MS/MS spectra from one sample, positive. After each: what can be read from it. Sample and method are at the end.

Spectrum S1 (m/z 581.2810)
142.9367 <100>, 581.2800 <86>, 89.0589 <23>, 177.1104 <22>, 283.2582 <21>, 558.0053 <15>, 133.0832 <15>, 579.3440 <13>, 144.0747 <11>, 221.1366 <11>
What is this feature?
Fragments with one fitting formula: 89.0589 C4H9O2+. RT 5.9 min.

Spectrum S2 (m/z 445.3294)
443.3332 <100>, 357.2774 <50> = C24H37O2+ loss of C4H8O2, 215.1786 <33> = C16H23+, 165.0916 <25> = C10H13O2+, 135.1163 <25> = C10H15+, 147.1158 <24> = C11H15+, 161.1327 <22> = C12H17+, 145.0994 <20>, 358.2845 <19>, 203.1781 <19> = C15H23+
Best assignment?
Tentative composition C28H45O4+. Likely class: Steroids and steroid derivatives. This scan alone may not settle the call. Estimated probability 0.90. RT 5.9 min.

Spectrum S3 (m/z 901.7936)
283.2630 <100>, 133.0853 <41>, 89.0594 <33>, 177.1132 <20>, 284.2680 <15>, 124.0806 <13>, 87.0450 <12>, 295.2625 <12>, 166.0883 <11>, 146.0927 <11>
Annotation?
Fragments with one fitting formula: 89.0594 C4H9O2+, 87.0450 C4H7O2+. RT 5.9 min.

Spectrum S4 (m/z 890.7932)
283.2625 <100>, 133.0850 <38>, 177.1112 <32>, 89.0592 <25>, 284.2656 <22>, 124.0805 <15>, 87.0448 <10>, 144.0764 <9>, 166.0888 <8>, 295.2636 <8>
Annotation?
Fragments with one fitting formula: 89.0592 C4H9O2+, 87.0448 C4H7O2+. RT 6.0 min.

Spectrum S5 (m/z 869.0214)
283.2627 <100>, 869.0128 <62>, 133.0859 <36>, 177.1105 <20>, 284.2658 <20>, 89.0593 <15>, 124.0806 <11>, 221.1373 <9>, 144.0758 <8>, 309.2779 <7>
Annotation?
Fragments with one fitting formula: 144.0758 C5H10N3O2+, 89.0593 C4H9O2+. RT 6.0 min.

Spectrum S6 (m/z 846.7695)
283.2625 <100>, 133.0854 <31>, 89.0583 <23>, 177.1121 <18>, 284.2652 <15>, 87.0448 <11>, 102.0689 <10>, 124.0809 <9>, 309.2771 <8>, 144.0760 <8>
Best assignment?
Fragments with one fitting formula: 89.0583 C4H9O2+, 87.0448 C4H7O2+. RT 6.0 min.

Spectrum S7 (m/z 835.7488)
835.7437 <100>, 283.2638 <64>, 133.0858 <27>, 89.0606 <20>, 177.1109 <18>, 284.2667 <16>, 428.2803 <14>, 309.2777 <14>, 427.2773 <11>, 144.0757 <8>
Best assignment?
Fragments with one fitting formula: 144.0757 C5H10N3O2+, 89.0606 C4H9O2+. RT 6.0 min.

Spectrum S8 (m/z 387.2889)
191.1063 <100> = C12H15O2+, 151.0752 <63> = C9H11O2+, 177.0893 <26>, 205.1220 <21> = C13H17O2+, 175.1101 <16>, 192.1115 <12>, 176.0848 <10>, 189.1309 <9>, 121.1005 <9> = C9H13+, 152.0777 <8>
Annotation?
Tentative composition C25H39O3+. Estimated probability 0.78. RT 6.0 min.
Ranked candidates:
0.11 11'-Carboxy-gamma-chromanol, Cc1c(O)cc2c(c1C)OC(C)(CCCC(C)CCCC(C)CCC(=O)O)CC2 as [M+H-H2O]+
0.10 CCCCCCCC=CCC1(C)CCc2c(C)c(OC(C)=O)c(C)c(C)c2O1 as [M+H]+
0.06 CC(=O)C(C)CCCC(C)=CCCC1(C)CCc2c(C)c(O)c(C)c(C)c2O1 as [M+H]+
0.73 something else

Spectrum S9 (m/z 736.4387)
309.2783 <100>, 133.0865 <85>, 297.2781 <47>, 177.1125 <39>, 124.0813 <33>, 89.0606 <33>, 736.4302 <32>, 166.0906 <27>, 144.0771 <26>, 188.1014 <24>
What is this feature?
Fragments with one fitting formula: 89.0606 C4H9O2+. RT 6.1 min.

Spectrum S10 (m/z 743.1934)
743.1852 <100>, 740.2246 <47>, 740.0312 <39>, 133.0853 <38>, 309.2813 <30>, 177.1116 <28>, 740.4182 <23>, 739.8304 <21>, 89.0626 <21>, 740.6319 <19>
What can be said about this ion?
Not annotated. RT 6.2 min.

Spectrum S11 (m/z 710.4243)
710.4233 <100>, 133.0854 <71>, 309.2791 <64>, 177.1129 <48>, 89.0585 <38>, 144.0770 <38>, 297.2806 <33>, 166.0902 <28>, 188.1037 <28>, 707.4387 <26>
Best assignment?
Fragments with one fitting formula: 89.0585 C4H9O2+. RT 6.2 min.

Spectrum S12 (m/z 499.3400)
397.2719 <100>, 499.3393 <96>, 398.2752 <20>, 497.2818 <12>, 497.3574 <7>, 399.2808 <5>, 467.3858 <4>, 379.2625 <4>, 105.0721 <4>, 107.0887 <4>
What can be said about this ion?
Likely formula C29H48O5 ([M+Na]+, ion C29H48NaO5+). This ion alone may not settle the call. Estimated probability 0.71. RT 6.3 min.

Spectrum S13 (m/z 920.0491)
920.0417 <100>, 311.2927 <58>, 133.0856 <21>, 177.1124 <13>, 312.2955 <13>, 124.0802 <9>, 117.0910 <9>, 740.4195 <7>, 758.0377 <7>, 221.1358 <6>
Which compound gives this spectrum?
Not annotated. RT 6.5 min.

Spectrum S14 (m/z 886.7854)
311.2944 <100> = C20H39O2+, 883.4680 <57>, 133.0855 <41>, 884.4611 <34>, 312.2967 <34>, 177.1109 <20>, 102.0667 <17>, 144.0747 <16>, 146.0942 <11>, 166.0903 <11>
Best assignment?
Tentative composition C56H104NO6+. RT 6.5 min.

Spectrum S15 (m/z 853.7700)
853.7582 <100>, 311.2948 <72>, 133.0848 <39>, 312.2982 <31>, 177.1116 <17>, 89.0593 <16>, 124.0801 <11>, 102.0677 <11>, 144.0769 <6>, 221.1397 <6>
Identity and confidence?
Fragments with one fitting formula: 89.0593 C4H9O2+. RT 6.5 min.

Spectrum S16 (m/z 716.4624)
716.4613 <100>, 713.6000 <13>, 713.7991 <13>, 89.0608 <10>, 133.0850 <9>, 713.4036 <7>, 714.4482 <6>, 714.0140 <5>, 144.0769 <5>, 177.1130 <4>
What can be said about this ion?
Tentative composition C34H70NO12S+. RT 6.9 min.

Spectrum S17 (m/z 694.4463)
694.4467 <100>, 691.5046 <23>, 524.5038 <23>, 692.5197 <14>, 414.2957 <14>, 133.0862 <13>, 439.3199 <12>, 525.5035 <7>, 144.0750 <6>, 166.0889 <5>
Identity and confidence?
No annotation. RT 6.9 min.

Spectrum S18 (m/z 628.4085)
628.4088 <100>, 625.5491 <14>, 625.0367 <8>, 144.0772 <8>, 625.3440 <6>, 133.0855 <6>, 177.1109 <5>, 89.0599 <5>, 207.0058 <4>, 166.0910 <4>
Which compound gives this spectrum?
Fragments with one fitting formula: 89.0599 C4H9O2+. RT 7.0 min.

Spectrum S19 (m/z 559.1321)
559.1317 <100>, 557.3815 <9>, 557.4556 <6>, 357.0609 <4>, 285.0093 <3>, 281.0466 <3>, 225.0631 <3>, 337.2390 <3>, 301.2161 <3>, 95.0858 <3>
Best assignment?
Fragments with one fitting formula: 95.0858 C7H11+. RT 7.0 min.

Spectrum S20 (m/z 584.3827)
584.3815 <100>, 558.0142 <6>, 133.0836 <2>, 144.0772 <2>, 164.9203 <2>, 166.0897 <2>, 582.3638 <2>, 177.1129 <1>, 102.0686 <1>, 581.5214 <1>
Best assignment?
Not annotated. RT 7.0 min.

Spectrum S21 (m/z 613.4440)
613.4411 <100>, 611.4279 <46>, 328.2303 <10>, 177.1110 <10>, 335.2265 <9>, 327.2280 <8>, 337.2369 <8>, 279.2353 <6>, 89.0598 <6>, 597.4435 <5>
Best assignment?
Fragments with one fitting formula: 89.0598 C4H9O2+. RT 7.2 min.

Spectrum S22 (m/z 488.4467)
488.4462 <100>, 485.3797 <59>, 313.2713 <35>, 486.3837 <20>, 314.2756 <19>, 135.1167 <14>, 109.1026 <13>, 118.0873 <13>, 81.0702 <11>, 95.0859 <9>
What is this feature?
Composition C32H58NO2+; not identified further. This scan alone may not settle the call. RT 7.4 min.

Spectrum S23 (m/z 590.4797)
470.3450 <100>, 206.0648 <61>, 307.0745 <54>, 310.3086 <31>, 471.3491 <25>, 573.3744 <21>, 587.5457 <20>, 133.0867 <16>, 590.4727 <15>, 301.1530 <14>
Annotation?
No annotation. RT 7.5 min.

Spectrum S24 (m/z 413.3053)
253.1963 <100> = C19H25+, 157.1008 <49> = C12H13+, 147.1171 <33> = C11H15+, 254.2000 <31>, 133.1008 <24> = C10H13+, 109.1017 <20> = C8H13+, 121.1027 <16>, 143.0851 <13> = C11H11+, 395.2982 <13>, 161.1324 <12> = C12H17+
What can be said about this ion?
Likely formula C27H40O3 ([M+H]+, ion C27H41O3+). Likely class: Steroids and steroid derivatives. Estimated probability 0.71. RT 7.5 min.

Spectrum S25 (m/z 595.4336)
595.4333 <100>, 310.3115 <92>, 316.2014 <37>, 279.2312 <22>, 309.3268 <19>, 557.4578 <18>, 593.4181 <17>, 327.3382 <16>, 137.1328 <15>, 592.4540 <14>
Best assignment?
Tentative composition C36H60NaO5+. This ion alone may not settle the call. RT 7.6 min.

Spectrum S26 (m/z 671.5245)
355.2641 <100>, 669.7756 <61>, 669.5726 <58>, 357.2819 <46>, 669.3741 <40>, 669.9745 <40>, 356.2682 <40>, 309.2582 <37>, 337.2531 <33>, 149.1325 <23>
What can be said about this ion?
Tentative composition C42H71O6+. RT 8.0 min.

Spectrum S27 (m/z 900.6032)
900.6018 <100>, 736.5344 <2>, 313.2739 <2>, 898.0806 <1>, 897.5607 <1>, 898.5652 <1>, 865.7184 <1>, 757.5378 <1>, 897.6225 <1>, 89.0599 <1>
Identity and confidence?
Composition C46H87NNaO14+; not identified further. This ion alone may not settle the call. RT 8.1 min.

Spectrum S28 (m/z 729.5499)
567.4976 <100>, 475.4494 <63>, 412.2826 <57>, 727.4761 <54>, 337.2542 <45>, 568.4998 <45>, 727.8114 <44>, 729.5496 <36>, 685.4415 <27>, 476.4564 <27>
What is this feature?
Mass differences fit C6H10O5 to 567.4976. RT 8.2 min.

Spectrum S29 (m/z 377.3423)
377.3417 <100> = precursor, 111.0438 <13> = C6H7O2+, 85.1029 <6>, 71.0853 <6> = C5H11+, 123.0426 <5>, 159.1166 <5> = C12H15+, 112.9094 <5>
Annotation?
[M+H]+ of C25H44O2; probably 5-Nonadecylresorcinol, CCCCCCCCCCCCCCCCCCCc1cc(O)cc(O)c1 or a near isomer. Likely class: Phenols. Estimated probability 0.71. RT 8.3 min.
Ranked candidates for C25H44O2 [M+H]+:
0.71 5-Nonadecylresorcinol, CCCCCCCCCCCCCCCCCCCc1cc(O)cc(O)c1
0.29 something else

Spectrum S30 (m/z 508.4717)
236.2364 <100> = C16H30N+, 237.2372 <18>, 224.2386 <16> = C15H30N+, 254.2453 <8>, 165.0906 <8> = C10H13O2+, 277.1753 <6>, 285.0795 <6>, 245.0461 <5>, 125.0959 <4> = C8H13O+, 339.2930 <4>
Identity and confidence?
A weak lead: Cer 32:2;O2, C32H61NO3, [M+H]+. Estimated probability 0.61. RT 8.7 min.

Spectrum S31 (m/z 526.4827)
236.2353 <100> = C16H30N+, 224.2376 <35> = C15H30N+, 237.2390 <16>, 523.5987 <14>, 254.2486 <14> = C16H32NO+, 469.3217 <12>, 225.2399 <9>, 104.9929 <6>, 238.2488 <6>, 524.4615 <5>
What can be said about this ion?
Tentative composition C32H64NO4+. Estimated probability 0.82. RT 8.7 min.

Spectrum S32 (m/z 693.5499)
552.5323 <100> = C35H70NO3+, 553.5393 <43>, 550.5142 <16>, 414.2988 <13> = C19H45NO6P+, 554.5363 <10>, 551.5186 <8>, 339.2675 <8>, 326.3038 <7> = C20H40NO2+, 524.4973 <6>, 123.0394 <6> = C2H7N2O4+
Annotation?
A weak lead: PE-Cer 35:0;O3, C37H77N2O7P, [M+H]+. Estimated probability 0.93. RT 8.7 min.

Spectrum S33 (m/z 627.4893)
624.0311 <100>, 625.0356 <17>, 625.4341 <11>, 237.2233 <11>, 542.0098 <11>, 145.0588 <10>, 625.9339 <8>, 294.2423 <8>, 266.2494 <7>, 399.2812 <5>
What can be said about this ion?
Tentative composition C35H67N2O7+. This scan alone may not settle the call. Much of the strong signal is not assigned to this ion. RT 8.8 min.

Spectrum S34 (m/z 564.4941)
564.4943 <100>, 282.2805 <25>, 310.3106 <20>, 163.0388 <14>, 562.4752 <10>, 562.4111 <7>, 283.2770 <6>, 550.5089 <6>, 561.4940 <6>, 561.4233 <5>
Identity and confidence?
Composition C33H67NNaO4+; not identified further. This ion alone may not settle the call. RT 8.9 min.

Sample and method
Run details: blank injection
